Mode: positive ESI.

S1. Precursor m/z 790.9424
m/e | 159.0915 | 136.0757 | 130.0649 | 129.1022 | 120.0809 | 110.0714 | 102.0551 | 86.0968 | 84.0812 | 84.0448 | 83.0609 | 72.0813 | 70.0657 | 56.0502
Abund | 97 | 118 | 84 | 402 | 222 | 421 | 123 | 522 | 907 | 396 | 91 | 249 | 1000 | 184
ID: Small ions: 159.0915 C10H11N2+, 130.0649 C9H8N+, 120.0809 C8H10N+, 110.0714 C5H8N3+, 102.0551 C4H8NO2+, 86.0968 C5H12N+, 84.0812 C5H10N+, 84.0448 C4H6NO+, 83.0609 C4H7N2+, 72.0813 C4H10N+, 70.0657 C4H8N+, 56.0502 C3H6N+. Often a marker: 120.0809 (phenylalanine immonium), 110.0714 (histidine immonium), 84.0812 (lysine or pipecolate immonium); isomers are possible. Formula: undetermined. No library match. It comes off at 6.2 min.

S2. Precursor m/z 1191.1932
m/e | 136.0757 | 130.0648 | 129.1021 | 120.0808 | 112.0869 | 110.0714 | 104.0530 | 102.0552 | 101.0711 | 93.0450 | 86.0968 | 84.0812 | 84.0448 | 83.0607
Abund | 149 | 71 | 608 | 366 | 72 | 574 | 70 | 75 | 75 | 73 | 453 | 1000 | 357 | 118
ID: Small ions: 130.0648 C9H8N+, 120.0808 C8H10N+, 112.0869 C5H10N3+, 110.0714 C5H8N3+, 102.0552 C4H8NO2+, 101.0711 C4H9N2O+, 93.0450 C5H5N2+, 86.0968 C5H12N+, 84.0812 C5H10N+, 84.0448 C4H6NO+, 83.0607 C4H7N2+. Often a marker: 120.0808 (phenylalanine immonium), 110.0714 (histidine immonium), 86.0968 (leucine or isoleucine immonium); isomers are possible. Formula: undetermined. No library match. It comes off at 6.1 min.

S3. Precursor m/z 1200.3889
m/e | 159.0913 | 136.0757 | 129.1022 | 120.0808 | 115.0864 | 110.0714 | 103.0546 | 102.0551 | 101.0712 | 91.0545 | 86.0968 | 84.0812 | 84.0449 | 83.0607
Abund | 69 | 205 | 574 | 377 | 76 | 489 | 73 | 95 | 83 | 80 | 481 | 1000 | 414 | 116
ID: Small ions: 159.0913 C10H11N2+, 120.0808 C8H10N+, 115.0864 C5H11N2O+, 110.0714 C5H8N3+, 103.0546 C8H7+, 102.0551 C4H8NO2+, 101.0712 C4H9N2O+, 91.0545 C7H7+, 86.0968 C5H12N+, 84.0812 C5H10N+, 84.0449 C4H6NO+, 83.0607 C4H7N2+. Often a marker: 120.0808 (phenylalanine immonium), 110.0714 (histidine immonium), 86.0968 (leucine or isoleucine immonium); isomers are possible. Formula: undetermined. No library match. It comes off at 6.1 min.

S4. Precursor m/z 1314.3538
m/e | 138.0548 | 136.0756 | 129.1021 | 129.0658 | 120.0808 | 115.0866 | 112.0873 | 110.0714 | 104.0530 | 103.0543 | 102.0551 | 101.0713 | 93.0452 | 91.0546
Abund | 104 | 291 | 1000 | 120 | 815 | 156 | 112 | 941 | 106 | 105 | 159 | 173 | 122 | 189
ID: Small ions: 129.0658 C5H9N2O2+, 120.0808 C8H10N+, 115.0866 C5H11N2O+, 110.0714 C5H8N3+, 103.0543 C8H7+, 102.0551 C4H8NO2+, 101.0713 C4H9N2O+, 93.0452 C5H5N2+, 91.0546 C7H7+. Often a marker: 120.0808 (phenylalanine immonium), 110.0714 (histidine immonium), 91.0546 (benzyl or tropylium); isomers are possible. Formula: undetermined. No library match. It comes off at 6.1 min.

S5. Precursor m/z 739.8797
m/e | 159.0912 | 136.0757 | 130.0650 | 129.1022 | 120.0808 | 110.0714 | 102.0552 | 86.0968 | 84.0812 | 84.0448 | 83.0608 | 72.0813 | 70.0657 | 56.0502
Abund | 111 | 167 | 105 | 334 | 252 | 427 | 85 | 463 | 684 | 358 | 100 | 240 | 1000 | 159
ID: Small ions: 159.0912 C10H11N2+, 130.0650 C9H8N+, 120.0808 C8H10N+, 110.0714 C5H8N3+, 102.0552 C4H8NO2+, 86.0968 C5H12N+, 84.0812 C5H10N+, 84.0448 C4H6NO+, 83.0608 C4H7N2+, 72.0813 C4H10N+, 70.0657 C4H8N+, 56.0502 C3H6N+. Often a marker: 120.0808 (phenylalanine immonium), 110.0714 (histidine immonium), 86.0968 (leucine or isoleucine immonium); isomers are possible. Formula: undetermined. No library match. It comes off at 6.1 min.

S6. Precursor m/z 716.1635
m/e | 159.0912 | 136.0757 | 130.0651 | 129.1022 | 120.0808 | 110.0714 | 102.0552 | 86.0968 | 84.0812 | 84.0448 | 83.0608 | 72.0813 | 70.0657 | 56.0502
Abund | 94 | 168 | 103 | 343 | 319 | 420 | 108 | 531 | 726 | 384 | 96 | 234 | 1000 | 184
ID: Small ions: 159.0912 C10H11N2+, 130.0651 C9H8N+, 120.0808 C8H10N+, 110.0714 C5H8N3+, 102.0552 C4H8NO2+, 86.0968 C5H12N+, 84.0812 C5H10N+, 84.0448 C4H6NO+, 83.0608 C4H7N2+, 72.0813 C4H10N+, 70.0657 C4H8N+, 56.0502 C3H6N+. Often a marker: 120.0808 (phenylalanine immonium), 110.0714 (histidine immonium), 86.0968 (leucine or isoleucine immonium); isomers are possible. Formula: undetermined. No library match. It comes off at 6.0 min.

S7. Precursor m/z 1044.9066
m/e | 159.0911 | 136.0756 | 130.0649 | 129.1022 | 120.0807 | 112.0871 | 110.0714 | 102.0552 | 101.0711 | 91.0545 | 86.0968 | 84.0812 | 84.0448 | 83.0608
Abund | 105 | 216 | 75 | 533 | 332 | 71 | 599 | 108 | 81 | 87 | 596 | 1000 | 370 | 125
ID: Small ions: 159.0911 C10H11N2+, 130.0649 C9H8N+, 120.0807 C8H10N+, 112.0871 C5H10N3+, 110.0714 C5H8N3+, 102.0552 C4H8NO2+, 101.0711 C4H9N2O+, 91.0545 C7H7+, 86.0968 C5H12N+, 84.0812 C5H10N+, 84.0448 C4H6NO+, 83.0608 C4H7N2+. Often a marker: 120.0807 (phenylalanine immonium), 110.0714 (histidine immonium), 86.0968 (leucine or isoleucine immonium); isomers are possible. Formula: undetermined. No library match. It comes off at 6.0 min.

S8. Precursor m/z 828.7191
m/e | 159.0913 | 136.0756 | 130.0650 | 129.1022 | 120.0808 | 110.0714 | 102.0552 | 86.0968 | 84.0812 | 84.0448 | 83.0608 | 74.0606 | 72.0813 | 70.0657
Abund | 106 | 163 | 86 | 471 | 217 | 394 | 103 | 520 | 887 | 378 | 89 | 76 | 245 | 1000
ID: Small ions: 159.0913 C10H11N2+, 130.0650 C9H8N+, 120.0808 C8H10N+, 110.0714 C5H8N3+, 102.0552 C4H8NO2+, 86.0968 C5H12N+, 84.0812 C5H10N+, 84.0448 C4H6NO+, 83.0608 C4H7N2+, 74.0606 C3H8NO+, 72.0813 C4H10N+, 70.0657 C4H8N+. Often a marker: 120.0808 (phenylalanine immonium), 110.0714 (histidine immonium), 86.0968 (leucine or isoleucine immonium); isomers are possible. Formula: undetermined. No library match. It comes off at 6.1 min.

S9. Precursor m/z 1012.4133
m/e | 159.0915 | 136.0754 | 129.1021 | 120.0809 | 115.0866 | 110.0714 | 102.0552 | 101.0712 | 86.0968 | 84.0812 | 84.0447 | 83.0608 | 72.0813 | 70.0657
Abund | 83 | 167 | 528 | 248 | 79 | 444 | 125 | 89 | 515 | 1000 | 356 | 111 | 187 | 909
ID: Small ions: 159.0915 C10H11N2+, 120.0809 C8H10N+, 115.0866 C5H11N2O+, 110.0714 C5H8N3+, 102.0552 C4H8NO2+, 101.0712 C4H9N2O+, 86.0968 C5H12N+, 84.0812 C5H10N+, 84.0447 C4H6NO+, 83.0608 C4H7N2+, 72.0813 C4H10N+, 70.0657 C4H8N+. Often a marker: 120.0809 (phenylalanine immonium), 110.0714 (histidine immonium), 86.0968 (leucine or isoleucine immonium); isomers are possible. Formula: undetermined. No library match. It comes off at 6.1 min.

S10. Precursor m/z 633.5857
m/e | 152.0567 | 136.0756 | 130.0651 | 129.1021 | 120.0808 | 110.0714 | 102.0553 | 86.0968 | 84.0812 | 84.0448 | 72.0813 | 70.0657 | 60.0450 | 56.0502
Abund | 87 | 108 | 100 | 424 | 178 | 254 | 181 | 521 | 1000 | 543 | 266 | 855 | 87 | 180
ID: Small ions: 130.0651 C9H8N+, 120.0808 C8H10N+, 110.0714 C5H8N3+, 102.0553 C4H8NO2+, 86.0968 C5H12N+, 84.0812 C5H10N+, 84.0448 C4H6NO+, 72.0813 C4H10N+, 70.0657 C4H8N+, 60.0450 C2H6NO+, 56.0502 C3H6N+. Often a marker: 120.0808 (phenylalanine immonium), 110.0714 (histidine immonium), 86.0968 (leucine or isoleucine immonium); isomers are possible. Formula: undetermined. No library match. It comes off at 6.1 min.

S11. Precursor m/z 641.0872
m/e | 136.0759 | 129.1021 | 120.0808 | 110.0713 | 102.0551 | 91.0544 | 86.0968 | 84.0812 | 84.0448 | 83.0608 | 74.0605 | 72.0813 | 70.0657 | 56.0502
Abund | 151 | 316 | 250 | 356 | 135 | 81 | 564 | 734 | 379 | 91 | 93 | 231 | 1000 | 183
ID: Small ions: 120.0808 C8H10N+, 110.0713 C5H8N3+, 102.0551 C4H8NO2+, 91.0544 C7H7+, 86.0968 C5H12N+, 84.0812 C5H10N+, 84.0448 C4H6NO+, 83.0608 C4H7N2+, 74.0605 C3H8NO+, 72.0813 C4H10N+, 70.0657 C4H8N+, 56.0502 C3H6N+. Often a marker: 120.0808 (phenylalanine immonium), 110.0713 (histidine immonium), 86.0968 (leucine or isoleucine immonium); isomers are possible. Formula: undetermined. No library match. It comes off at 6.0 min.

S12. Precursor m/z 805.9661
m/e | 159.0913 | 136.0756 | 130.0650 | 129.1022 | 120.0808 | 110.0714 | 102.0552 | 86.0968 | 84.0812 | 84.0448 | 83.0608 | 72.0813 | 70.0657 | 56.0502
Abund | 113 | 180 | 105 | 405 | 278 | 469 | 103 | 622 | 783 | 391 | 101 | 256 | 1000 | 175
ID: Small ions: 159.0913 C10H11N2+, 130.0650 C9H8N+, 120.0808 C8H10N+, 110.0714 C5H8N3+, 102.0552 C4H8NO2+, 86.0968 C5H12N+, 84.0812 C5H10N+, 84.0448 C4H6NO+, 83.0608 C4H7N2+, 72.0813 C4H10N+, 70.0657 C4H8N+, 56.0502 C3H6N+. Often a marker: 120.0808 (phenylalanine immonium), 110.0714 (histidine immonium), 86.0968 (leucine or isoleucine immonium); isomers are possible. Formula: undetermined. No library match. It comes off at 6.0 min.

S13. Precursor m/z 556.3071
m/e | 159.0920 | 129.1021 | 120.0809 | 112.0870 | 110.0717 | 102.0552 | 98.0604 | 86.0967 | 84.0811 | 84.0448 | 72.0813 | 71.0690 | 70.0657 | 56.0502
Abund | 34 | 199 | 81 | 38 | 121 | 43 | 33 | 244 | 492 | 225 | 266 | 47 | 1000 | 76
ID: Small ions: 120.0809 C8H10N+, 86.0967 C5H12N+, 84.0811 C5H10N+, 84.0448 C4H6NO+, 72.0813 C4H10N+, 70.0657 C4H8N+, 56.0502 C3H6N+. Often a marker: 86.0967 (leucine or isoleucine immonium), 84.0811 (lysine or pipecolate immonium), 84.0448 (glutamate or glutamine fragment); isomers are possible. Formula: undetermined. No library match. It comes off at 6.1 min.

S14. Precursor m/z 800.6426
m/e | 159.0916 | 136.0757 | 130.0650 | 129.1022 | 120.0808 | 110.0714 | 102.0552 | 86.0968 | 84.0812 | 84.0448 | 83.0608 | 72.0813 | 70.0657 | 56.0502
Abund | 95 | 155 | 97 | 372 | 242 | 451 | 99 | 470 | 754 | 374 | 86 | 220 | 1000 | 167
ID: Small ions: 159.0916 C10H11N2+, 130.0650 C9H8N+, 120.0808 C8H10N+, 110.0714 C5H8N3+, 102.0552 C4H8NO2+, 86.0968 C5H12N+, 84.0812 C5H10N+, 84.0448 C4H6NO+, 83.0608 C4H7N2+, 72.0813 C4H10N+, 70.0657 C4H8N+, 56.0502 C3H6N+. Often a marker: 120.0808 (phenylalanine immonium), 110.0714 (histidine immonium), 86.0968 (leucine or isoleucine immonium); isomers are possible. Formula: undetermined. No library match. It comes off at 6.1 min.

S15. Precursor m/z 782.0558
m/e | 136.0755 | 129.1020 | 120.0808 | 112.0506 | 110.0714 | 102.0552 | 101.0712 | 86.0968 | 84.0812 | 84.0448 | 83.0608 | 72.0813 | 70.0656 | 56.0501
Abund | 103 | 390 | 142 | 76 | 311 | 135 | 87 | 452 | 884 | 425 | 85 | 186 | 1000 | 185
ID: Small ions: 120.0808 C8H10N+, 112.0506 C4H6N3O+, 110.0714 C5H8N3+, 102.0552 C4H8NO2+, 101.0712 C4H9N2O+, 86.0968 C5H12N+, 84.0812 C5H10N+, 84.0448 C4H6NO+, 83.0608 C4H7N2+, 72.0813 C4H10N+, 70.0656 C4H8N+, 56.0501 C3H6N+. Often a marker: 110.0714 (histidine immonium), 86.0968 (leucine or isoleucine immonium), 84.0812 (lysine or pipecolate immonium); isomers are possible. Formula: undetermined. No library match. It comes off at 6.2 min.

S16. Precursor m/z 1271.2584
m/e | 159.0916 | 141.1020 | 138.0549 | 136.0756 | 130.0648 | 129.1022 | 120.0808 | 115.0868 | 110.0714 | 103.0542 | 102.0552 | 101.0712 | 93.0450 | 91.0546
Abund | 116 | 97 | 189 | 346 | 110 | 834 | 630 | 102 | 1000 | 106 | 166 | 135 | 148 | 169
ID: Small ions: 159.0916 C10H11N2+, 130.0648 C9H8N+, 120.0808 C8H10N+, 115.0868 C5H11N2O+, 110.0714 C5H8N3+, 103.0542 C8H7+, 102.0552 C4H8NO2+, 101.0712 C4H9N2O+, 93.0450 C5H5N2+, 91.0546 C7H7+. Often a marker: 120.0808 (phenylalanine immonium), 110.0714 (histidine immonium), 91.0546 (benzyl or tropylium); isomers are possible. Formula: undetermined. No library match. It comes off at 6.0 min.

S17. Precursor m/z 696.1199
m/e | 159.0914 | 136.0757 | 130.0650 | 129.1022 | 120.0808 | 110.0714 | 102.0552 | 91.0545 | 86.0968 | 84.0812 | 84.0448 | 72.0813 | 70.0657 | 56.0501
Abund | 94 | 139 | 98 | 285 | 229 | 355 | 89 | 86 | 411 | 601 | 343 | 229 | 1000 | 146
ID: Small ions: 159.0914 C10H11N2+, 130.0650 C9H8N+, 120.0808 C8H10N+, 110.0714 C5H8N3+, 102.0552 C4H8NO2+, 91.0545 C7H7+, 86.0968 C5H12N+, 84.0812 C5H10N+, 84.0448 C4H6NO+, 72.0813 C4H10N+, 70.0657 C4H8N+, 56.0501 C3H6N+. Often a marker: 120.0808 (phenylalanine immonium), 110.0714 (histidine immonium), 86.0968 (leucine or isoleucine immonium); isomers are possible. Candidate ion formulas, none certain: C20H30N3O24+, score 0.11. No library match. It comes off at 6.0 min.

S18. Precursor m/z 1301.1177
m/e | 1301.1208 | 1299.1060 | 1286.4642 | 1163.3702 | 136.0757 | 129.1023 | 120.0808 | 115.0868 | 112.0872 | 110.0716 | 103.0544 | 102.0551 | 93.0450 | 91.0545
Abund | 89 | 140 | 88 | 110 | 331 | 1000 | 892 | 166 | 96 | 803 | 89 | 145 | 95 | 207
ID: Small ions: 120.0808 C8H10N+, 115.0868 C5H11N2O+, 103.0544 C8H7+, 102.0551 C4H8NO2+, 93.0450 C5H5N2+, 91.0545 C7H7+. Often a marker: 120.0808 (phenylalanine immonium), 91.0545 (benzyl or tropylium); isomers are possible. Formula: undetermined. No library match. It comes off at 6.2 min.

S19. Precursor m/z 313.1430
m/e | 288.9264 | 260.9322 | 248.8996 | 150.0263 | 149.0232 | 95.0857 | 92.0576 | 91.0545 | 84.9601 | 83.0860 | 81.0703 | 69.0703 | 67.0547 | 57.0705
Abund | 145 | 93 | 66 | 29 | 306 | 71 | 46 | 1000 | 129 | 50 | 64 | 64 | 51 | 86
ann | - | - | - | - | C8H5O3+ | C7H11+ | - | C7H7+ | - | C6H11+ | C6H9+ | C5H9+ | C5H7+ | C4H9+
ID: [M+H]+ of C19H20O4; probably Benzyl butyl phthalate, CCCCOC(=O)c1ccccc1C(=O)OCc1ccccc1 or a near isomer. Class: Benzene and substituted derivatives. Estimated probability 0.89. It comes off at 6.7 min.
Structure candidates for C19H20O4 [M+H]+, most likely first: Benzyl butyl phthalate, CCCCOC(=O)c1ccccc1C(=O)OCc1ccccc1 (0.44); something else (0.56)

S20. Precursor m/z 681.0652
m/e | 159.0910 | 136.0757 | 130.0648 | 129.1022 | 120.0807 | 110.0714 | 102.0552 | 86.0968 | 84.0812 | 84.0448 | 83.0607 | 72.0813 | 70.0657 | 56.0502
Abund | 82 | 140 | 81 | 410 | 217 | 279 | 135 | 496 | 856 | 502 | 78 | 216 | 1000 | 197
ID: Small ions: 130.0648 C9H8N+, 120.0807 C8H10N+, 110.0714 C5H8N3+, 102.0552 C4H8NO2+, 86.0968 C5H12N+, 84.0812 C5H10N+, 84.0448 C4H6NO+, 83.0607 C4H7N2+, 72.0813 C4H10N+, 70.0657 C4H8N+, 56.0502 C3H6N+. Often a marker: 120.0807 (phenylalanine immonium), 110.0714 (histidine immonium), 86.0968 (leucine or isoleucine immonium); isomers are possible. Formula: undetermined. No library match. It comes off at 6.1 min.

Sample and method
Species: Mus musculus
Acquired on: Q Exactive Plus
Material: oesophagus
Treatment: infected, vehicle (water)
Method: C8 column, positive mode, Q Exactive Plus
Time: 17 days after infection
Strain: C3H/HeJ
Health: acute Chagas disease
Data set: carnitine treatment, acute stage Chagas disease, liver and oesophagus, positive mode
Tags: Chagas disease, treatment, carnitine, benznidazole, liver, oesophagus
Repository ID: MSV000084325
